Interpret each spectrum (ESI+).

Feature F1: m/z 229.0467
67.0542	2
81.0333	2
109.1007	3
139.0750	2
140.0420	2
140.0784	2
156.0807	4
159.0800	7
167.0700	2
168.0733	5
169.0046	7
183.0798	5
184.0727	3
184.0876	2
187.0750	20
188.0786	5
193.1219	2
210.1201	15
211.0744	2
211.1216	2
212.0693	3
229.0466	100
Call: Tentative composition C11H10NaO4+. Another ion of the same compound would help confirm this. Retention time: 3.8 min.

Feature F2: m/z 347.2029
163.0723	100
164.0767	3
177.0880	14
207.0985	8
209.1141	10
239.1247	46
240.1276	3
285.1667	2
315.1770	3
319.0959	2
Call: [M+H]+ of C13H26N6O5; best candidate, uncertain: COCNc1nc(N(COC)COC)nc(N(COC)COC)n1. Class: Triazines. Retention time: 3.8 min.
Possible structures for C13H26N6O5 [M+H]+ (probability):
  COCNc1nc(N(COC)COC)nc(N(COC)COC)n1 0.69
  something else 0.31
Fragment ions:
  177.0880 C7H9N6+
  163.0723 C6H7N6+

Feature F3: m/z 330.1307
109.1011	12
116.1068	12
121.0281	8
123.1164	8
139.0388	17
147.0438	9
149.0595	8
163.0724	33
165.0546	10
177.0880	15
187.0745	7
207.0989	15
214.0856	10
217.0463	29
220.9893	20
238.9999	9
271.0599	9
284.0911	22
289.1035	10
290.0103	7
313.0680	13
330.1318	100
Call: Tentative composition C16H21NNaO5+. This scan alone may not settle the call. Retention time: 3.8 min.
Fragment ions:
  330.1318 C16H21NNaO5+ precursor
  289.1035 C14H18NaO5+
  217.0463 C10H10NaO4+
  214.0856 C13H12NO2+
  207.0989 C10H16NaO3+
  187.0745 C12H11O2+
  177.0880 C9H14NaO2+
  165.0546 C9H9O3+
  163.0724 C8H12NaO2+
  149.0595 C9H9O2+
  147.0438 C9H7O2+
  139.0388 C7H7O3+
  123.1164 C9H15+
  121.0281 C7H5O2+
  116.1068 C6H14NO+
  109.1011 C8H13+

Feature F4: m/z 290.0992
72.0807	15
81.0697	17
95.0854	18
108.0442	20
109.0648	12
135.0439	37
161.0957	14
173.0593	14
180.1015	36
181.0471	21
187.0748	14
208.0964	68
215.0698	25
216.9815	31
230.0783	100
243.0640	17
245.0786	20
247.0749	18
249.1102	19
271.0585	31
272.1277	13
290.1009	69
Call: Tentative composition C13H17NNaO5+. Retention time: 3.9 min.
Fragment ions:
  290.1009 C13H17NNaO5+ precursor
  245.0786 C12H14NaO4+
  230.0783 C11H13NNaO3+
  215.0698 C13H11O3+
  208.0964 C11H14NO3+
  187.0748 C12H11O2+
  181.0471 C7H10NaO4+
  180.1015 C10H14NO2+
  173.0593 C11H9O2+
  161.0957 C11H13O+
  135.0439 C8H7O2+
  109.0648 C7H9O+
  108.0442 C6H6NO+
  95.0854 C7H11+
  81.0697 C6H9+
  72.0807 C4H10N+

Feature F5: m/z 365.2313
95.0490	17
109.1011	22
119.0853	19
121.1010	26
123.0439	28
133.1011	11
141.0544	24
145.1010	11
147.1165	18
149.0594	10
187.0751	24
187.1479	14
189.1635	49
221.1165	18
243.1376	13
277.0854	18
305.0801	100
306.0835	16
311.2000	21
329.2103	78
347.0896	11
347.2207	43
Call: Ion C21H33O5+, likely [M+H]+ of C21H32O5; structure open. Retention time: 3.9 min.
Fragment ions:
  347.2207 C21H31O4+
  329.2103 C21H29O3+
  311.2000 C21H27O2+
  221.1165 C13H17O3+
  189.1635 C14H21+
  187.1479 C14H19+
  187.0751 C12H11O2+
  149.0594 C9H9O2+
  147.1165 C11H15+
  145.1010 C11H13+
  141.0544 C7H9O3+
  133.1011 C10H13+
  123.0439 C7H7O2+
  121.1010 C9H13+
  119.0853 C9H11+
  109.1011 C8H13+
  95.0490 C6H7O+

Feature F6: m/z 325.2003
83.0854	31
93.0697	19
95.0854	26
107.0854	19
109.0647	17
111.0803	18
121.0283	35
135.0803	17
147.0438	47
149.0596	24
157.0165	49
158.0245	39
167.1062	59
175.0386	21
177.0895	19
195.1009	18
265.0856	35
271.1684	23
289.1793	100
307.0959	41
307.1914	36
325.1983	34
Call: Tentative composition C18H29O5+. Retention time: 3.7 min.
Fragment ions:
  325.1983 C18H29O5+ precursor
  289.1793 C18H25O3+
  271.1684 C18H23O2+
  195.1009 C11H15O3+
  175.0386 C10H7O3+
  167.1062 C10H15O2+
  149.0596 C9H9O2+
  147.0438 C9H7O2+
  135.0803 C9H11O+
  121.0283 C7H5O2+
  111.0803 C7H11O+
  109.0647 C7H9O+
  107.0854 C8H11+
  95.0854 C7H11+
  93.0697 C7H9+
  83.0854 C6H11+

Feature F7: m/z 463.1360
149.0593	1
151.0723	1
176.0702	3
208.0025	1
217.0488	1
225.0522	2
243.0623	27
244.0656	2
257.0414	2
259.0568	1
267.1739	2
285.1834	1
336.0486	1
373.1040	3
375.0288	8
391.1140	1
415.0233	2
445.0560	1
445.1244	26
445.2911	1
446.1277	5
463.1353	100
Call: Tentative composition C24H24NaO8+. Retention time: 3.8 min.
Fragment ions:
  463.1353 C24H24NaO8+ precursor
  445.1244 C24H22NaO7+
  391.1140 C21H20NaO6+
  373.1040 C21H18NaO5+
  259.0568 C12H12NaO5+
  257.0414 C12H10NaO5+
  243.0623 C12H12NaO4+
  225.0522 C12H10NaO3+
  217.0488 C12H9O4+
  151.0723 C7H12NaO2+
  149.0593 C9H9O2+

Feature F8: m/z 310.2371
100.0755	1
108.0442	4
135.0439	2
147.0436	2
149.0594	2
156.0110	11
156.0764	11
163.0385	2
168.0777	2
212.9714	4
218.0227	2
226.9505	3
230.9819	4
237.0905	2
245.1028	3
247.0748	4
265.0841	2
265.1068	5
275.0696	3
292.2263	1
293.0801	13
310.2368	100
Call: Composition C18H32NO3+; not identified further. This scan alone may not settle the call. Retention time: 3.8 min.

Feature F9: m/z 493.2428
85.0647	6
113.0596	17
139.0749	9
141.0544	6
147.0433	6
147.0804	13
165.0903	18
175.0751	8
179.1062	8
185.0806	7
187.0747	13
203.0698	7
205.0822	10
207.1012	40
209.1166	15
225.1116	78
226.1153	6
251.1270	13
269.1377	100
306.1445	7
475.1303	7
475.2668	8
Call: Tentative composition C26H37O9+. Retention time: 3.7 min.
Fragment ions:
  269.1377 C14H21O5+
  251.1270 C14H19O4+
  225.1116 C12H17O4+
  209.1166 C12H17O3+
  207.1012 C12H15O3+
  203.0698 C12H11O3+
  187.0747 C12H11O2+
  185.0806 C9H13O4+
  179.1062 C11H15O2+
  175.0751 C11H11O2+
  165.0903 C10H13O2+
  147.0804 C10H11O+
  147.0433 C9H7O2+
  141.0544 C7H9O3+
  139.0749 C8H11O2+
  113.0596 C6H9O2+
  85.0647 C5H9O+

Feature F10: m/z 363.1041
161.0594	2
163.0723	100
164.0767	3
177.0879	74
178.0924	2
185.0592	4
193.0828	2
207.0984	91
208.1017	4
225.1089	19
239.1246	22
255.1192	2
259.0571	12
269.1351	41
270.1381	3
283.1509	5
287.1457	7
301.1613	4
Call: Tentative composition C16H20NaO8+. Retention time: 3.8 min.
Fragment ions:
  259.0571 C12H12NaO5+
  207.0984 C10H16NaO3+
  177.0879 C9H14NaO2+
  163.0723 C8H12NaO2+

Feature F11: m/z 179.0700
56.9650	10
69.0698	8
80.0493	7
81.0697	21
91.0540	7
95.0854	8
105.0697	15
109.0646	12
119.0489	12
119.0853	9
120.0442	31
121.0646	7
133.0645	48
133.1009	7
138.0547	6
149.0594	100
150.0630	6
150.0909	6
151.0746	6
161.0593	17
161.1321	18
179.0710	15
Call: Ion C10H11O3+, likely [M+H]+ of C10H10O3; structure open. Retention time: 3.9 min.
Fragment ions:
  179.0710 C10H11O3+ precursor
  161.0593 C10H9O2+
  151.0746 C9H11O2+
  149.0594 C9H9O2+
  133.0645 C9H9O+
  121.0646 C8H9O+
  119.0489 C8H7O+
  109.0646 C7H9O+
  105.0697 C8H9+
  95.0854 C7H11+
  91.0540 C7H7+
  81.0697 C6H9+

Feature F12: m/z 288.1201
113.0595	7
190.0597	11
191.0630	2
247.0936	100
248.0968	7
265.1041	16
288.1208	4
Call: Tentative composition C14H19NNaO4+. Another ion of the same compound would help confirm this. Retention time: 3.7 min.
Fragment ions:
  288.1208 C14H19NNaO4+ precursor
  247.0936 C12H16NaO4+
  190.0597 C9H11NaO3+•
  113.0595 C6H9O2+

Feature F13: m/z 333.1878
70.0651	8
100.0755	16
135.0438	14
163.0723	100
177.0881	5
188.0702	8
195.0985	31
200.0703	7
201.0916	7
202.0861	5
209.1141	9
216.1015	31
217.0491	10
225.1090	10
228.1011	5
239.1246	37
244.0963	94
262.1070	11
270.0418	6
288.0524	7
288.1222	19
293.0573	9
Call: Composition C12H25N6O5+; not identified further. This scan alone may not settle the call. Retention time: 3.8 min.

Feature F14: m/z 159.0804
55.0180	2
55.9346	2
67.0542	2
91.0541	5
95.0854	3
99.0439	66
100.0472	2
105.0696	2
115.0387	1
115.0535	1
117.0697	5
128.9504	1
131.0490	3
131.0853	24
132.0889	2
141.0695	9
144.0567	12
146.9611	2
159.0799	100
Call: Tentative composition C11H11O+. Retention time: 3.8 min.

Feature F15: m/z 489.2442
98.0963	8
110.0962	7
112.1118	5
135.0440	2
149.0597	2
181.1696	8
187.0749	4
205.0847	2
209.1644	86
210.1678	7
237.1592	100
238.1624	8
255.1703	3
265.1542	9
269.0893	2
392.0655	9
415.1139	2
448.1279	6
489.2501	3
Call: Low-mass fragments fit 112.1118 C7H14N+, 110.0962 C7H12N+, 98.0963 C6H12N+. No confident formula. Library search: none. Retention time: 3.9 min.

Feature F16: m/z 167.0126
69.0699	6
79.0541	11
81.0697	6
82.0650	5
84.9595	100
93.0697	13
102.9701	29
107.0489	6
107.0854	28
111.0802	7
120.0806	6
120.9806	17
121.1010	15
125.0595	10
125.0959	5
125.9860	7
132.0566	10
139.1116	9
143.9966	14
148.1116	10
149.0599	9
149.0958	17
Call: Likely inorganic or metal-containing ion. This scan alone may not settle the call. Retention time: 3.9 min.

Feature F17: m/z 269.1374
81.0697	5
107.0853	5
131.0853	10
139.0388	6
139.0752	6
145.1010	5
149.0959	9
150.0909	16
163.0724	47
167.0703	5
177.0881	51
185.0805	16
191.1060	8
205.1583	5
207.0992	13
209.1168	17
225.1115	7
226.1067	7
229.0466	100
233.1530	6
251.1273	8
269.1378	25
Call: Composition C14H21O5+; not identified further. This scan alone may not settle the call. Some main peaks are unassigned, so the spectrum may be mixed. Retention time: 3.9 min.

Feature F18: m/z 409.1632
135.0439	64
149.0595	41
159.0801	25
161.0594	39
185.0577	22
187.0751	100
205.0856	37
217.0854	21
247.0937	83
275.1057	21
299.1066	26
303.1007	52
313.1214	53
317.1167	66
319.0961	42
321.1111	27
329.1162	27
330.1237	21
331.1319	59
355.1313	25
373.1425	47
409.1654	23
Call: Neutral losses: 2 H2O to 373.1425, 3 H2O to 355.1313. No confident formula. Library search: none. Retention time: 3.9 min.

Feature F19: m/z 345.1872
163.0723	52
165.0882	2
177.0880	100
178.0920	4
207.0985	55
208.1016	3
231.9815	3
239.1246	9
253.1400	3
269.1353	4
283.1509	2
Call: Tentative composition C15H30NaO7+. Another ion of the same compound would help confirm this. Retention time: 3.8 min.
Fragment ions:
  269.1353 C12H22NaO5+
  239.1246 C11H20NaO4+

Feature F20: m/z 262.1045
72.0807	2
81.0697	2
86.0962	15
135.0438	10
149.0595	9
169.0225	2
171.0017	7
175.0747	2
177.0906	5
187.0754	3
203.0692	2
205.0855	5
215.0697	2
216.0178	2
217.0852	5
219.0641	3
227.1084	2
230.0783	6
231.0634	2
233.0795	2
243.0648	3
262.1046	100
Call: Tentative composition C12H17NNaO4+. Retention time: 3.7 min.
Possible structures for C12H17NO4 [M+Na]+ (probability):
  Methyldopate, CCOC(=O)C(C)(N)Cc1ccc(O)c(O)c1 0.26
  CN=CC1=C(O)C(C(=O)OC)C(C)(C)CC1=O 0.03
  something else 0.71
Fragment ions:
  262.1046 C12H17NNaO4+ precursor
  230.0783 C11H13NNaO3+
  205.0855 C12H13O3+
  203.0692 C12H11O3+
  187.0754 C12H11O2+
  177.0906 C11H13O2+
  175.0747 C11H11O2+
  149.0595 C9H9O2+
  135.0438 C8H7O2+
  86.0962 C5H12N+
  81.0697 C6H9+
  72.0807 C4H10N+

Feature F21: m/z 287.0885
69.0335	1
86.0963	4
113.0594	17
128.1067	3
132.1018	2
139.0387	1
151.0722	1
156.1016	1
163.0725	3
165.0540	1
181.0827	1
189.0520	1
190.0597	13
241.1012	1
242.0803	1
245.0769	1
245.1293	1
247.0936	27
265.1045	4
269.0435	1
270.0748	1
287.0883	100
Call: Low-mass fragments fit 132.1018 C6H14NO2+, 128.1067 C7H14NO+, 113.0594 C6H9O2+, 86.0963 C5H12N+. No confident formula. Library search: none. Retention time: 3.7 min.

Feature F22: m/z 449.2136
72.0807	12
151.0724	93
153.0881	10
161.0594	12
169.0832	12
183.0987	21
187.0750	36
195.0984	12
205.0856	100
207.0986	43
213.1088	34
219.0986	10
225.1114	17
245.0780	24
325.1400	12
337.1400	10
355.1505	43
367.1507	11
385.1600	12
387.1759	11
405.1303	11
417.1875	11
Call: Tentative composition C22H34NaO8+. This scan alone may not settle the call. Retention time: 3.8 min.
Fragment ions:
  417.1875 C21H30NaO7+
  387.1759 C20H28NaO6+
  245.0780 C12H14NaO4+
  225.1114 C12H17O4+
  219.0986 C11H16NaO3+
  213.1088 C9H18NaO4+
  207.0986 C10H16NaO3+
  205.0856 C12H13O3+
  195.0984 C9H16NaO3+
  187.0750 C12H11O2+
  183.0987 C8H16NaO3+
  169.0832 C7H14NaO3+
  161.0594 C10H9O2+
  153.0881 C7H14NaO2+
  151.0724 C7H12NaO2+

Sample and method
Species: Alternaria
Acquired on: Q Exactive
Study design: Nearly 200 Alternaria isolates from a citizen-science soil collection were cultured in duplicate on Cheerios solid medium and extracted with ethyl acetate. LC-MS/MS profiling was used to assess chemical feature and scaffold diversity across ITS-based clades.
Extract: ethyl acetate
Material: fungal culture extract
Method: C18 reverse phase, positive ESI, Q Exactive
Time: 3 weeks
Dataset: Chemical and Genetic Fungal Diversity
